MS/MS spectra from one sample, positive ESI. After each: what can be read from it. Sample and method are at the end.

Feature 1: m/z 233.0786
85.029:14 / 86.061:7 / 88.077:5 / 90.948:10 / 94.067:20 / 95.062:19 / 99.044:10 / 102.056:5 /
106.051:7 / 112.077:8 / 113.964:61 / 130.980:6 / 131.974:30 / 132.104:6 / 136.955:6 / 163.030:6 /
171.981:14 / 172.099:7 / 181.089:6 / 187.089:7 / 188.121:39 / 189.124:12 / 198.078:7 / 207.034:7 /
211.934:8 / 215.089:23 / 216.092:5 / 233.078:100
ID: Best ion formula, uncertain: C11H14NaO4+. This ion alone may not settle the call. Much of the strong signal is not assigned to this ion. Eluted at 33 s.

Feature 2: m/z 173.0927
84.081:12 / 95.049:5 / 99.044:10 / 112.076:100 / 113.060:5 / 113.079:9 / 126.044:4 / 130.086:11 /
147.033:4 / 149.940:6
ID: C7H13N2O3+; most likely C7H12N2O3 as [M+H]+. No structure assigned. Eluted at 32 s.
Peak assignments: 84.081: C5H10N+ (C2H3NO3 lost) | 95.049: C6H7O+ (CH6N2O2 lost) | 99.044: C5H7O2+ (C2H6N2O lost) | 112.076: C6H10NO+ (CH3NO2 lost) | 113.060: C6H9O2+ (CH4N2O lost) | 130.086: C6H12NO2+ (HNCO lost)

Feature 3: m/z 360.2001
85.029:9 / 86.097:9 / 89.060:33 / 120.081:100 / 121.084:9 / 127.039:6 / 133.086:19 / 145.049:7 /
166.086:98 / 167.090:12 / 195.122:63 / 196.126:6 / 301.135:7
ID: Low-mass fragments fit 127.039 C6H7O3+, 120.081 C8H10N+, 89.060 C4H9O2+, 86.097 C5H12N+, 85.029 C4H5O2+. Often a marker: 120.081 (phenylalanine immonium), 89.060 (polyethylene glycol unit); isomers are possible. Formula candidates: C17H30NO7+, score 0.21. Eluted at 33 s.

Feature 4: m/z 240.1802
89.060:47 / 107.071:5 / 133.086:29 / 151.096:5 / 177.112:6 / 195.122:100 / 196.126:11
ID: Likely 3,6,9,12-Tetraoxatetradecan-1-ol, CCOCCOCCOCCOCCO (C10H22O5, [M+NH4]+). Eluted at 33 s.
Peak assignments: 89.060: C4H9O2+ (C6H17NO3 lost) | 107.071: C4H11O3+ (piece *OCCOCCO) | 151.096: C6H15O4+ (piece *OCCOCCOCCO) | 177.112: C8H17O4+ (C2H9NO lost) | 195.122: C8H19O5+ (C2H7N lost)
Possible structures for C10H22O5 [M+NH4]+ (probability): 3,6,9,12-Tetraoxatetradecan-1-ol, CCOCCOCCOCCOCCO: 0.73 | other: 0.27

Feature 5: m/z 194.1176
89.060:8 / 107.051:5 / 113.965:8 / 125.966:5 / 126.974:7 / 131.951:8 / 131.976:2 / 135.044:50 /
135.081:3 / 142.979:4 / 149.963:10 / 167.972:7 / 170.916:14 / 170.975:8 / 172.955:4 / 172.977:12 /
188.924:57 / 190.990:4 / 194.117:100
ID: Best ion formula, uncertain: C11H16NO2+. Eluted at 29 s.

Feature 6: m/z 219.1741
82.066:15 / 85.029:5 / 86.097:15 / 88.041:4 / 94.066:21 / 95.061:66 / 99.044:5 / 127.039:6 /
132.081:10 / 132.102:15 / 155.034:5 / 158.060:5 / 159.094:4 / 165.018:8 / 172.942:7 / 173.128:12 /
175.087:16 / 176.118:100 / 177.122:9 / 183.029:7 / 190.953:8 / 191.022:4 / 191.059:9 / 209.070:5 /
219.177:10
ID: Not annotated. Eluted at 31 s.

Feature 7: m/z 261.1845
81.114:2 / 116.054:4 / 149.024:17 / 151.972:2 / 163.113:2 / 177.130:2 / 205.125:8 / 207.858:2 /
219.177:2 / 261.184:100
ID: Best ion formula, uncertain: C17H25O2+. This spectrum alone may not be enough to confirm it. Eluted at 19 s.

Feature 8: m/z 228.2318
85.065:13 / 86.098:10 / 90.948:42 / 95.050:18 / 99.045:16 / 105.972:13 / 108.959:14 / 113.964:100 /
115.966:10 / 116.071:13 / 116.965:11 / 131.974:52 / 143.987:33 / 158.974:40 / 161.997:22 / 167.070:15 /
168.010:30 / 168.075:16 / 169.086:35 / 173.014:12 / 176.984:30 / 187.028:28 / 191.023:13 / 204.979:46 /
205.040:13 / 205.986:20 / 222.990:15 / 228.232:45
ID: Reads as inorganic or metal-containing ion. A better scan would help confirm this. Eluted at 31 s.

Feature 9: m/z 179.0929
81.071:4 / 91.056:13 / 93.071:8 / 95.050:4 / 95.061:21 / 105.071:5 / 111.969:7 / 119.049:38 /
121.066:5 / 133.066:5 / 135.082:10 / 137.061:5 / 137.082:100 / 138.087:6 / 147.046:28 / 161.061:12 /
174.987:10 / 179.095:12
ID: Best ion formula, uncertain: C8H11N4O+. A better scan would help confirm this. Eluted at 26 s.
Peak assignments: 95.061: C5H7N2+ (C3H4N2O lost) | 137.082: C6H9N4+ (C2H2O lost) | 179.095: C8H11N4O+ (precursor)

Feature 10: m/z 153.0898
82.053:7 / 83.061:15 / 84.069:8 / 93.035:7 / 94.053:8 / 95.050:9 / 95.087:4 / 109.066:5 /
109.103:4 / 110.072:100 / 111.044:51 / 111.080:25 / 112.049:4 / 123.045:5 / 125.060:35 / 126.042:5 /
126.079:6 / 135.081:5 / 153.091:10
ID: Losses from the precursor: C2H4 to 125.060, C2H2O to 111.080, C3H6 to 111.044. Low-mass fragments fit 125.060 C7H9O2+, 111.080 C7H11O+, 111.044 C6H7O2+, 110.072 C5H8N3+, 95.050 C6H7O+, 83.061 C4H7N2+. Often a marker: 110.072 (histidine immonium); isomers are possible. Eluted at 28 s.

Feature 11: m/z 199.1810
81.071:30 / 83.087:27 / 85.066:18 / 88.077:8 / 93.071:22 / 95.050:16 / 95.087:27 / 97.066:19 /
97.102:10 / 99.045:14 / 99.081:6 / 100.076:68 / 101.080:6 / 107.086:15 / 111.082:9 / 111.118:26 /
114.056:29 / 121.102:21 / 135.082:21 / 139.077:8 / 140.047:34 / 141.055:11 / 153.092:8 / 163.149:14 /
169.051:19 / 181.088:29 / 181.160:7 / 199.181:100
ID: Best ion formula, uncertain: C11H23N2O+. A better scan would help confirm this. Eluted at 30 s.

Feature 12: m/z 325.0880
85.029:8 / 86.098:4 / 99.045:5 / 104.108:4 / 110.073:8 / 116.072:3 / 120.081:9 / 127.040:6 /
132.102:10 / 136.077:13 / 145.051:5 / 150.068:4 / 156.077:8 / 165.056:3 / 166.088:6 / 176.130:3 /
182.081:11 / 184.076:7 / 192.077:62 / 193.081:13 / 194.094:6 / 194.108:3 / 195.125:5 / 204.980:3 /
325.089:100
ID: Low-mass fragments fit 156.077 C6H10N3O2+, 120.081 C8H10N+, 85.029 C4H5O2+. Eluted at 34 s.

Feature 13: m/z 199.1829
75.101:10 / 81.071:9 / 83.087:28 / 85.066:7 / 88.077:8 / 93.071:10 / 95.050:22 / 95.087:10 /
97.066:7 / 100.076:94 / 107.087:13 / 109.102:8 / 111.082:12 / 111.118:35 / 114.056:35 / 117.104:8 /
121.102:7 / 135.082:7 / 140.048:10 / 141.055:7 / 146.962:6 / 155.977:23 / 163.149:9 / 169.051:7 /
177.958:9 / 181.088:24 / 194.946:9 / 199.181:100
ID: Unassigned. Eluted at 3 s.

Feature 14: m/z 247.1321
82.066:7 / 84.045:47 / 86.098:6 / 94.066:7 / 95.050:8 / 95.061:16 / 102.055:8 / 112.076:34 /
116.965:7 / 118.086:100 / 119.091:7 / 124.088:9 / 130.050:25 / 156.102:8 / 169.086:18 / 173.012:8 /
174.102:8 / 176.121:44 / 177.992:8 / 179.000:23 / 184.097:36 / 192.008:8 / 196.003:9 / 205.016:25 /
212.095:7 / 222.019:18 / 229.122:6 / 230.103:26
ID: Losses from the precursor: C6H6 to 169.086. Low-mass fragments fit 174.102 C10H12N3+, 112.076 C6H10NO+, 95.061 C5H7N2+, 95.050 C6H7O+, 84.045 C4H6NO+. Often a marker: 84.045 (glutamate or glutamine fragment); isomers are possible. Eluted at 32 s.

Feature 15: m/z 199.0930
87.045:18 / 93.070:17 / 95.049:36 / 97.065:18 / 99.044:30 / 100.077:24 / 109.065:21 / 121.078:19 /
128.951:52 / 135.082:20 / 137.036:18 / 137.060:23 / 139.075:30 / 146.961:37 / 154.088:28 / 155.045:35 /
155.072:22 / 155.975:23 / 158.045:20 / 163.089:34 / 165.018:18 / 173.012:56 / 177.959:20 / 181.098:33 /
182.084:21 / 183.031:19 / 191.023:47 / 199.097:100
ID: Low-mass fragments fit 155.045 C6H7N2O3+. Eluted at 32 s.

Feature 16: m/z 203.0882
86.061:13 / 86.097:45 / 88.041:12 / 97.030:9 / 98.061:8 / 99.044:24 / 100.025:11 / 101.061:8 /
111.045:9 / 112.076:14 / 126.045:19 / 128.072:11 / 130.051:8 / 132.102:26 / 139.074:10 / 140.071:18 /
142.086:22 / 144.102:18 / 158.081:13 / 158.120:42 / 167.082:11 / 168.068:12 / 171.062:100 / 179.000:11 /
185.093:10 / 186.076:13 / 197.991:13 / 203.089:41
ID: Losses from the precursor: CH4O to 171.062. Eluted at 32 s.

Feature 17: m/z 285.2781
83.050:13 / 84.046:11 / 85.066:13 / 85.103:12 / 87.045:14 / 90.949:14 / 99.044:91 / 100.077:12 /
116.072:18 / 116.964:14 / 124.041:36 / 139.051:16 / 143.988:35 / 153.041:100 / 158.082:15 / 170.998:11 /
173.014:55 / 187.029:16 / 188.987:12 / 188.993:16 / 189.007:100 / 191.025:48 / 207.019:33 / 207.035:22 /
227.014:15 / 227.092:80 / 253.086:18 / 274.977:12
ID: Ion formula C18H37O2+; adduct and structure open. A better scan would help confirm this. Eluted at 31 s.

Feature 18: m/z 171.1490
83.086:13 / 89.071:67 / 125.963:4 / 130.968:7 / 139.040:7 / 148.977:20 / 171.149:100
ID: C9H19N2O+; most likely C9H18N2O as [M+H]+. No structure assigned. Eluted at 8 s.
Peak assignments: 83.086: C6H11+ (C3H8N2O lost) | 89.071: C3H9N2O+ (C6H10 lost) | 171.149: C9H19N2O+ (precursor)
Possible structures for C9H18N2O [M+H]+ (probability): 3-Cyclohexyl-1,1-dimethylurea, CN(C)C(=O)NC1CCCCC1: 0.24 | 1-Cyclohexyl-3-ethylurea, CCNC(=O)NC1CCCCC1: 0.05 | other: 0.71

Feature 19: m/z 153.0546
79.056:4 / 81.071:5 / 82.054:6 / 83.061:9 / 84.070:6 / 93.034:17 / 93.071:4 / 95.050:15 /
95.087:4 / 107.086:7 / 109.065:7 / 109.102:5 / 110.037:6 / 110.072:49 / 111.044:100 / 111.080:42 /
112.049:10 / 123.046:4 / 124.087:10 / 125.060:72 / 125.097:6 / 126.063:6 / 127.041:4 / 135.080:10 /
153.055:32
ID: C8H9O3+; most likely C8H8O3 as [M+H]+. No structure assigned. Eluted at 29 s.
Peak assignments: 93.034: C6H5O+ (C2H4O2 lost) | 95.050: C6H7O+ (C2H2O2 lost) | 109.065: C7H9O+ (CO2 lost) | 111.044: C6H7O2+ (C2H2O lost) | 125.060: C7H9O2+ (CO lost) | 153.055: C8H9O3+ (precursor)
Possible structures for C8H8O3 [M+H]+ (probability): Vanillin, COc1cc(C=O)ccc1O: 0.12 | other: 0.88

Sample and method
Source given for the study: environmental samples
Acquired on: Q Exactive
This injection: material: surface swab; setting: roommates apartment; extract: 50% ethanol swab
Project: MS Human Habitat Group 4
Tags: Room, floor, furniture, environment
MassIVE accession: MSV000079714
